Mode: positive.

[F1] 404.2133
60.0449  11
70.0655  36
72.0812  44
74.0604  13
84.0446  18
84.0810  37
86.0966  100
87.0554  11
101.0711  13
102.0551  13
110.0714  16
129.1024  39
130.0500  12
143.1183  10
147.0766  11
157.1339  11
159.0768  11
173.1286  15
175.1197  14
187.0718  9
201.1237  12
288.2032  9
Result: Ion formula probably C16H30N5O7+. This scan alone may not settle the call. Confidence 0.77. Observed at 0.3 min.
Assigned peaks: 288.2032 C12H26N5O3+; 201.1237 C9H17N2O3+; 187.0718 C7H11N2O4+; 175.1197 C6H15N4O2+; 173.1286 C8H17N2O2+; 159.0768 C6H11N2O3+; 157.1339 C8H17N2O+; 147.0766 C5H11N2O3+; 143.1183 C7H15N2O+; 130.0500 C5H8NO3+; 110.0714 C5H8N3+; 102.0551 C4H8NO2+; 101.0711 C4H9N2O+; 87.0554 C3H7N2O+; 86.0966 C5H12N+; 84.0810 C5H10N+; 84.0446 C4H6NO+; 74.0604 C3H8NO+; 72.0812 C4H10N+; 70.0655 C4H8N+; 60.0449 C2H6NO+
Possible structures for C16H29N5O7 [M+H]+ (probability): CC(NC(=O)C(N)C(C)C)C(=O)NC(CCC(N)=O)C(=O)NC(CO)C(=O)O (9%); CC(NC(=O)C(N)CCC(N)=O)C(=O)NC(C(=O)NC(CO)C(=O)O)C(C)C (in silico) (4%); other (87%)

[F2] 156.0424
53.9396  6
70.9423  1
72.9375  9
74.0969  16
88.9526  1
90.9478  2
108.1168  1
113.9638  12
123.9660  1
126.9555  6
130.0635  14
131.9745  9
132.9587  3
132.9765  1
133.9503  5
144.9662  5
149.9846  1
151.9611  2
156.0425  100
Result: Reads as inorganic or metal-containing ion. This scan alone may not settle the call. Confidence 0.78. Observed at 0.0 min.

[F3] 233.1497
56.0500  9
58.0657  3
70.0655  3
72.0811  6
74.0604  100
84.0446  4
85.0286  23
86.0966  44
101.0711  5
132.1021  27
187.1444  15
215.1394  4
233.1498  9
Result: C10H21N2O4+; most likely C10H20N2O4 as [M+H]+. No structure assigned. Likely class: Carboxylic acids and derivatives. Confidence 0.97. Observed at 0.4 min.
Assigned peaks: 233.1498 precursor; 187.1444 C9H19N2O2+; 132.1021 C6H14NO2+; 101.0711 C4H9N2O+; 86.0966 C5H12N+; 85.0286 C4H5O2+; 84.0446 C4H6NO+; 74.0604 C3H8NO+; 72.0811 C4H10N+; 56.0500 C3H6N+
Possible structures for C10H20N2O4 [M+H]+ (probability): Threonylleucine, CC(C)CC(NC(=O)C(N)C(C)O)C(=O)O (30%); Thr-Ile, CCC(C)C(NC(=O)C(N)C(C)O)C(=O)O (10%); other (60%)

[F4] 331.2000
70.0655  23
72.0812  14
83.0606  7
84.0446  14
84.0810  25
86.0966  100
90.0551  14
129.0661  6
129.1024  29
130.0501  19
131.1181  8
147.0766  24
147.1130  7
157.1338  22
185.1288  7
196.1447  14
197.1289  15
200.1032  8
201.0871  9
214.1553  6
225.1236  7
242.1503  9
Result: Low-mass fragments fit 157.1338 C8H17N2O+, 147.1130 C6H15N2O2+, 147.0766 C5H11N2O3+, 131.1181 C6H15N2O+, 130.0501 C5H8NO3+, 129.0661 C5H9N2O2+, 90.0551 C3H8NO2+, 86.0966 C5H12N+, 84.0810 C5H10N+, 84.0446 C4H6NO+, 83.0606 C4H7N2+, 72.0812 C4H10N+, 70.0655 C4H8N+. Possible markers: 86.0966 (leucine or isoleucine immonium), 84.0810 (lysine or pipecolate immonium), 70.0655 (proline immonium). Observed at 0.3 min.

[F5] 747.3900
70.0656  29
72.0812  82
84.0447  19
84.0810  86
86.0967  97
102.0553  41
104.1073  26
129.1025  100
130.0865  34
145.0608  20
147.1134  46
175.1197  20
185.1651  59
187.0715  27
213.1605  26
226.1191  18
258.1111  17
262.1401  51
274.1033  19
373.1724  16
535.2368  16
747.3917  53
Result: [M+H]+ of C31H54N8O13; a weak lead is CC(C)CC(NC(=O)C(N)C(C)C)C(=O)NC(CO)C(=O)NCC(=O)NC(CCC(=O)O)C(=O)NC(CC(=O)O)C(=O)NC(CCCCN)C(=O)O or something close to it. Confidence 0.52. Observed at 0.3 min.
Assigned peaks: 747.3917 precursor; 535.2368 C20H35N6O11+; 274.1033 C10H16N3O6+; 262.1401 C10H20N3O5+; 258.1111 C11H12N7O+; 226.1191 C10H16N3O3+; 213.1605 C11H21N2O2+; 187.0715 C7H11N2O4+; 185.1651 C10H21N2O+; 175.1197 C6H15N4O2+; 147.1134 C6H15N2O2+; 145.0608 C5H9N2O3+; 130.0865 C6H12NO2+; 104.1073 C5H14NO+; 102.0553 C4H8NO2+; 86.0967 C5H12N+; 84.0810 C5H10N+; 84.0447 C4H6NO+; 72.0812 C4H10N+; 70.0656 C4H8N+
Possible structures for C31H54N8O13 [M+H]+ (probability): CC(C)CC(NC(=O)C(N)C(C)C)C(=O)NC(CO)C(=O)NCC(=O)NC(CCC(=O)O)C(=O)NC(CC(=O)O)C(=O)NC(CCCCN)C(=O)O (33%); other (67%)

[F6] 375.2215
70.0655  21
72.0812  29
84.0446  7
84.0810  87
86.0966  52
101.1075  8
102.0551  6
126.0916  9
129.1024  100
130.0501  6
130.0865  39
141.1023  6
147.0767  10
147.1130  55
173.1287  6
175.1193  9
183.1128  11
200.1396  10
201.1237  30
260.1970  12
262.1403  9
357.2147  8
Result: Low-mass fragments fit 173.1287 C8H17N2O2+, 147.1130 C6H15N2O2+, 147.0767 C5H11N2O3+, 141.1023 C7H13N2O+, 130.0865 C6H12NO2+, 130.0501 C5H8NO3+, 126.0916 C7H12NO+, 102.0551 C4H8NO2+, 101.1075 C5H13N2+, 86.0966 C5H12N+, 84.0810 C5H10N+, 84.0446 C4H6NO+, 72.0812 C4H10N+, 70.0655 C4H8N+. Possible markers: 86.0966 (leucine or isoleucine immonium), 84.0810 (lysine or pipecolate immonium), 70.0655 (proline immonium). Observed at 0.3 min.

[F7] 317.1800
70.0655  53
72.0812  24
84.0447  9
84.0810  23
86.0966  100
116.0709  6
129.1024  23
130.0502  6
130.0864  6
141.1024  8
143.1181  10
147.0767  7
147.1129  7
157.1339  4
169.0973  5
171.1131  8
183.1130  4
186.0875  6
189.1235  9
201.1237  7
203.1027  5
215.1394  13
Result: Low-mass fragments fit 147.1129 C6H15N2O2+, 147.0767 C5H11N2O3+, 143.1181 C7H15N2O+, 130.0864 C6H12NO2+, 116.0709 C5H10NO2+, 86.0966 C5H12N+, 84.0810 C5H10N+, 84.0447 C4H6NO+, 72.0812 C4H10N+, 70.0655 C4H8N+. Possible markers: 86.0966 (leucine or isoleucine immonium), 84.0810 (lysine or pipecolate immonium), 70.0655 (proline immonium). Observed at 0.4 min.

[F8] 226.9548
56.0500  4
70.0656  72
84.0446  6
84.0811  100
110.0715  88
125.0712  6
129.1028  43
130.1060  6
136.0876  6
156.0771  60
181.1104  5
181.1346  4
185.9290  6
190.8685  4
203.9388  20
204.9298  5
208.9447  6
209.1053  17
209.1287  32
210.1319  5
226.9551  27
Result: Reads as inorganic or metal-containing ion. This scan alone may not settle the call. Confidence 0.78. Observed at 0.2 min.

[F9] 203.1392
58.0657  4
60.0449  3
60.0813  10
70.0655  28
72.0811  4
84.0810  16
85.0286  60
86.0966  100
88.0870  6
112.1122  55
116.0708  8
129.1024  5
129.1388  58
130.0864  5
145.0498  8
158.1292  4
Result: C9H19N2O3+; most likely C9H18N2O3 as [M+H]+. No structure assigned. Likely class: Carboxylic acids and derivatives. Confidence 0.79. Observed at 0.3 min.
Assigned peaks: 130.0864 C6H12NO2+; 129.1388 C7H17N2+; 116.0708 C5H10NO2+; 112.1122 C7H14N+; 86.0966 C5H12N+; 85.0286 C4H5O2+; 84.0810 C5H10N+; 72.0811 C4H10N+; 70.0655 C4H8N+; 60.0813 C3H10N+; 58.0657 C3H8N+

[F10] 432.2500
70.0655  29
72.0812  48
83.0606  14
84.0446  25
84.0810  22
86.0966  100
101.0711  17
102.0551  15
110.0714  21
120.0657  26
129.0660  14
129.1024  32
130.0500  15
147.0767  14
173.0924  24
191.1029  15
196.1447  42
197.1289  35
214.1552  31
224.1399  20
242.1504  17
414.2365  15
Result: Candidate ion formulas, none certain: C23H34N3O5+ (96% of fragment height). The first would be C23H33N3O5 as [M+H]+. Under C23H34N3O5+: fragments: 242.1504 C11H20N3O3+, 224.1399 C11H18N3O2+, 214.1552 C10H20N3O2+, 197.1289 C10H17N2O2+, 196.1447 C10H18N3O+, 191.1029 C7H15N2O4+, 173.0924 C7H13N2O3+, 147.0767 C5H11N2O3+, 130.0500 C5H8NO3+, 129.0660 C5H9N2O2+, 120.0657 C4H10NO3+, 110.0714 C5H8N3+, 102.0551 C4H8NO2+, 101.0711 C4H9N2O+, 86.0966 C5H12N+, 84.0810 C5H10N+, 84.0446 C4H6NO+, 83.0606 C4H7N2+, 72.0812 C4H10N+, 70.0655 C4H8N+. Observed at 0.4 min.

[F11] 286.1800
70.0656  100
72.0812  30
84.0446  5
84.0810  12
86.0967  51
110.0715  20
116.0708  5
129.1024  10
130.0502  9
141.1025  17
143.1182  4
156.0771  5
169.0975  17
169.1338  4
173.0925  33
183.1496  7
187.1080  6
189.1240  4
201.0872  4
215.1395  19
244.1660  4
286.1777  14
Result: Ion formula probably C18H24NO2+. This spectrum alone may not be enough to confirm it. Confidence 0.54. Observed at 0.4 min.
Assigned peaks: 286.1777 precursor; 116.0708 C5H10NO2+; 86.0967 C5H12N+; 84.0810 C5H10N+; 84.0446 C4H6NO+; 72.0812 C4H10N+; 70.0656 C4H8N+

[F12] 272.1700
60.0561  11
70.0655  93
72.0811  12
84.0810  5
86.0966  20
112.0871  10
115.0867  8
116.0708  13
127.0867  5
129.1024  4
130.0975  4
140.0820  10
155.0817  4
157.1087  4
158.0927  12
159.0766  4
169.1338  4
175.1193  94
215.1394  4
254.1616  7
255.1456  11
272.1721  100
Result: Low-mass fragments fit 140.0820 C6H10N3O+, 116.0708 C5H10NO2+, 115.0867 C5H11N2O+, 112.0871 C5H10N3+, 86.0966 C5H12N+, 84.0810 C5H10N+, 72.0811 C4H10N+, 70.0655 C4H8N+. Possible markers: 86.0966 (leucine or isoleucine immonium), 70.0655 (proline immonium). Observed at 0.4 min.

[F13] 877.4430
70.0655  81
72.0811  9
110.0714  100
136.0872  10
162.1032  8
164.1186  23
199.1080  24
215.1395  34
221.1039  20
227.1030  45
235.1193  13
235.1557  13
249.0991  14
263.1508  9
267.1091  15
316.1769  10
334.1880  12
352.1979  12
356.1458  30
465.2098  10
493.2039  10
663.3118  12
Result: Low-mass fragments fit 164.1186 C9H14N3+, 136.0872 C7H10N3+, 110.0714 C5H8N3+, 72.0811 C4H10N+, 70.0655 C4H8N+. Possible markers: 110.0714 (histidine immonium), 70.0655 (proline immonium). Observed at 0.4 min.

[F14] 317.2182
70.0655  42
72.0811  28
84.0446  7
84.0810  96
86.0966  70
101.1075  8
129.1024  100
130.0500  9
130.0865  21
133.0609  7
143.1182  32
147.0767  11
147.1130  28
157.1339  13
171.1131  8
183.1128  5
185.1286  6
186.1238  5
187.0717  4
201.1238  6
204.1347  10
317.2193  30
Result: [M+H]+ of C14H28N4O4; a weak lead is isoleucylglycyllysine, CCC(C)C(N)C(=O)NCC(=O)NC(CCCCN)C(=O)O or something close to it. Likely class: Polypeptides. Confidence 0.51. Observed at 0.3 min.
Assigned peaks: 317.2193 precursor; 204.1347 C8H18N3O3+; 201.1238 C9H17N2O3+; 187.0717 C7H11N2O4+; 186.1238 C8H16N3O2+; 185.1286 C9H17N2O2+; 183.1128 C9H15N2O2+; 171.1131 C8H15N2O2+; 157.1339 C8H17N2O+; 147.1130 C6H15N2O2+; 147.0767 C5H11N2O3+; 143.1182 C7H15N2O+; 133.0609 C4H9N2O3+; 130.0865 C6H12NO2+; 130.0500 C5H8NO3+; 101.1075 C5H13N2+; 86.0966 C5H12N+; 84.0810 C5H10N+; 84.0446 C4H6NO+; 72.0811 C4H10N+; 70.0655 C4H8N+
Possible structures for C14H28N4O4 [M+H]+ (probability): leucylglycyllysine, CC(C)CC(N)C(=O)NCC(=O)NC(CCCCN)C(=O)O (9%); isoleucylglycyllysine, CCC(C)C(N)C(=O)NCC(=O)NC(CCCCN)C(=O)O (7%); glycylisoleucyllysine, CCC(C)C(NC(=O)CN)C(=O)NC(CCCCN)C(=O)O (4%); other (80%)

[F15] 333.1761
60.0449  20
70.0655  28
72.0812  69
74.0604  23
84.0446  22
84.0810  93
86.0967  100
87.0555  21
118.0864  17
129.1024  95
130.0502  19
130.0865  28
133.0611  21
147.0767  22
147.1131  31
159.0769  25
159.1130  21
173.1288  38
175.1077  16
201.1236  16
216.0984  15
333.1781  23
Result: Ion formula probably C13H25N4O6+. Confidence 0.65. Observed at 0.3 min.
Assigned peaks: 333.1781 precursor; 216.0984 C8H14N3O4+; 201.1236 C9H17N2O3+; 175.1077 C7H15N2O3+; 173.1288 C8H17N2O2+; 159.1130 C7H15N2O2+; 159.0769 C6H11N2O3+; 147.1131 C6H15N2O2+; 147.0767 C5H11N2O3+; 133.0611 C4H9N2O3+; 130.0865 C6H12NO2+; 130.0502 C5H8NO3+; 118.0864 C5H12NO2+; 87.0555 C3H7N2O+; 86.0967 C5H12N+; 84.0810 C5H10N+; 84.0446 C4H6NO+; 74.0604 C3H8NO+; 72.0812 C4H10N+; 70.0655 C4H8N+; 60.0449 C2H6NO+

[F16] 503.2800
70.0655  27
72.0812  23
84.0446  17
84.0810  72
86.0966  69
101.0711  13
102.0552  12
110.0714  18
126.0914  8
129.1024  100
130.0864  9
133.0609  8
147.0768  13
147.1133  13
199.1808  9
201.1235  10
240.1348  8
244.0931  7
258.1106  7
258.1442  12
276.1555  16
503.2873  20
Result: Low-mass fragments fit 147.1133 C6H15N2O2+, 147.0768 C5H11N2O3+, 130.0864 C6H12NO2+, 126.0914 C7H12NO+, 110.0714 C5H8N3+, 102.0552 C4H8NO2+, 101.0711 C4H9N2O+, 86.0966 C5H12N+, 84.0810 C5H10N+, 84.0446 C4H6NO+, 72.0812 C4H10N+, 70.0655 C4H8N+. Possible markers: 110.0714 (histidine immonium), 86.0966 (leucine or isoleucine immonium), 84.0810 (lysine or pipecolate immonium). Candidate ion formulas, none certain: C25H39N6O3S+ (100% of fragment height). Observed at 0.3 min.

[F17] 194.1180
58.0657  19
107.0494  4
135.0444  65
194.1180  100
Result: Tentatively (4-carboxyphenyl)methyl-trimethylazanium, C[N+](C)(C)Cc1ccc(C(=O)O)cc1 (C11H16NO2, [M]+). Confidence 0.58. Observed at 0.0 min.
Assigned peaks: 194.1180 precursor; 135.0444 C8H7O2+; 107.0494 C7H7O+; 58.0657 C3H8N+
Possible structures for C11H16NO2 [M]+ (probability): (4-carboxyphenyl)methyl-trimethylazanium, C[N+](C)(C)Cc1ccc(C(=O)O)cc1 (58%); (3-carboxyphenyl)methyl-trimethylazanium, C[N+](C)(C)Cc1cccc(C(=O)O)c1 (6%); other (36%)

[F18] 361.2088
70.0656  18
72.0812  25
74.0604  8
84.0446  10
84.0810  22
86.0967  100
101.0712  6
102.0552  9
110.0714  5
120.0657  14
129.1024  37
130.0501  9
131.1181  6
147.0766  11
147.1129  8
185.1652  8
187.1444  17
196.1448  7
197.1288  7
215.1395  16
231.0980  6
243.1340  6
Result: [M+H]+ of C15H28N4O6; a weak lead is Leu-Gln-Thr, CC(C)CC(N)C(=O)NC(CCC(N)=O)C(=O)NC(C(=O)O)C(C)O or something close to it. Confidence 0.52. Observed at 0.3 min.
Assigned peaks: 243.1340 C11H19N2O4+; 231.0980 C9H15N2O5+; 215.1395 C10H19N2O3+; 197.1288 C10H17N2O2+; 196.1448 C10H18N3O+; 187.1444 C9H19N2O2+; 185.1652 C10H21N2O+; 147.1129 C6H15N2O2+; 147.0766 C5H11N2O3+; 131.1181 C6H15N2O+; 130.0501 C5H8NO3+; 120.0657 C4H10NO3+; 110.0714 C5H8N3+; 102.0552 C4H8NO2+; 101.0712 C4H9N2O+; 86.0967 C5H12N+; 84.0810 C5H10N+; 84.0446 C4H6NO+; 74.0604 C3H8NO+; 72.0812 C4H10N+; 70.0656 C4H8N+
Possible structures for C15H28N4O6 [M+H]+ (probability): Leu-Gln-Thr, CC(C)CC(N)C(=O)NC(CCC(N)=O)C(=O)NC(C(=O)O)C(C)O (33%); Leu-Thr-Gln, CC(C)CC(N)C(=O)NC(C(=O)NC(CCC(N)=O)C(=O)O)C(C)O (5%); Ile-Gln-Thr, CCC(C)C(N)C(=O)NC(CCC(N)=O)C(=O)NC(C(=O)O)C(C)O (5%); other (57%)

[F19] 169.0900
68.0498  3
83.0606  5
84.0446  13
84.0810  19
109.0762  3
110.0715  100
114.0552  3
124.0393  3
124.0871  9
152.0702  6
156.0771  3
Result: No confident match or formula. Observed at 0.2 min.

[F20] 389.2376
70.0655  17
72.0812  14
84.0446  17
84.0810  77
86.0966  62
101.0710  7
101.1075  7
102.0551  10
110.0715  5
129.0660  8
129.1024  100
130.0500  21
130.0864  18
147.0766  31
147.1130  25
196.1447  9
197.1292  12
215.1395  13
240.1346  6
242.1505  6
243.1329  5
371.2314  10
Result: [M+H]+ of C17H32N4O6; a weak lead is glutamylleucyllysine, CC(C)CC(NC(=O)C(N)CCC(=O)O)C(=O)NC(CCCCN)C(=O)O or something close to it. Likely class: Polypeptides. Confidence 0.52. Observed at 0.3 min.
Assigned peaks: 242.1505 C11H20N3O3+; 240.1346 C11H18N3O3+; 215.1395 C10H19N2O3+; 197.1292 C10H17N2O2+; 196.1447 C10H18N3O+; 147.1130 C6H15N2O2+; 147.0766 C5H11N2O3+; 130.0864 C6H12NO2+; 130.0500 C5H8NO3+; 129.0660 C5H9N2O2+; 110.0715 C5H8N3+; 102.0551 C4H8NO2+; 101.1075 C5H13N2+; 101.0710 C4H9N2O+; 86.0966 C5H12N+; 84.0810 C5H10N+; 84.0446 C4H6NO+; 72.0812 C4H10N+; 70.0655 C4H8N+
Possible structures for C17H32N4O6 [M+H]+ (probability): glutamylleucyllysine, CC(C)CC(NC(=O)C(N)CCC(=O)O)C(=O)NC(CCCCN)C(=O)O (21%); leucylglutamyllysine, CC(C)CC(N)C(=O)NC(CCC(=O)O)C(=O)NC(CCCCN)C(=O)O (9%); glutamylisoleucyllysine, CCC(C)C(NC(=O)C(N)CCC(=O)O)C(=O)NC(CCCCN)C(=O)O (6%); IEK, CCC(C)C(N)C(=O)NC(CCC(=O)O)C(=O)NC(CCCCN)C(=O)O (4%); other (60%)

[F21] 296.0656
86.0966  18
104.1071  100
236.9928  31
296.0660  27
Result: Likely Glycero-3-phosphocholine, C[N+](C)(C)CCOP(=O)([O-])OCC(O)CO (C8H20NO6P, [M+K]+). Likely class: Glycerophospholipids. Confidence 0.87. Observed at 0.2 min.
Assigned peaks: 296.0660 precursor; 236.9928 C5H11KO6P+ (*CCOP(=O)([O-])OCC(O)CO); 104.1071 C5H14NO+ choline; 86.0966 C5H12N+
Possible structures for C8H20NO6P [M+K]+ (probability): Glycero-3-phosphocholine, C[N+](C)(C)CCOP(=O)([O-])OCC(O)CO (87%); other (13%)

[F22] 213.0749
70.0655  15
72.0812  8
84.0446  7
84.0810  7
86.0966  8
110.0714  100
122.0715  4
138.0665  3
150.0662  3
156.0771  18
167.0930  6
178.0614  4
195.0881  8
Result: [M+K]+ of C6H14N4O2; a weak lead is Arginine, NC(N)=NCCCC(N)C(=O)O or something close to it. Likely class: Carboxylic acids and derivatives. Confidence 0.58. Observed at 0.2 min.
Assigned peaks: 156.0771 C6H10N3O2+; 122.0715 C6H8N3+; 110.0714 C5H8N3+; 86.0966 C5H12N+; 84.0810 C5H10N+; 84.0446 C4H6NO+; 72.0812 C4H10N+; 70.0655 C4H8N+
Possible structures for C6H14N4O2 [M+K]+ (probability): Arginine, NC(N)=NCCCC(N)C(=O)O (34%); other (66%)

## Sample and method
Organism or sample type: Mus musculus
Mass spectrometer: Q Exactive
Run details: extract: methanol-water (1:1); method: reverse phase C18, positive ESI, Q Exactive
Study: ABX 3D Mouse Plates 1-16
MassIVE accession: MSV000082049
